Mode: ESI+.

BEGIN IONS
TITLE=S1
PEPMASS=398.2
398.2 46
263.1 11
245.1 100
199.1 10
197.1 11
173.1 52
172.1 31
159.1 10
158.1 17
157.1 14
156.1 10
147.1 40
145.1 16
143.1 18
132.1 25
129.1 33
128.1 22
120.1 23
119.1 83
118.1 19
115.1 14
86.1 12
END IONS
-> Likely C=C(COC(=O)C(O)C(O)CN)C12OC1C1(C)C(=CC2=O)C(O)C(O)CC1C (C19H27NO8, [M+H]+). Likely class: Prenol lipids. tR 2.0 min.
Ranked candidates for C19H27NO8 [M+H]+: C=C(COC(=O)C(O)C(O)CN)C12OC1C1(C)C(=CC2=O)C(O)C(O)CC1C, p=0.81; not listed, p=0.19

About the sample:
MS platform: Maxis II HD Bruker q-TOF
Run type: standard
Study: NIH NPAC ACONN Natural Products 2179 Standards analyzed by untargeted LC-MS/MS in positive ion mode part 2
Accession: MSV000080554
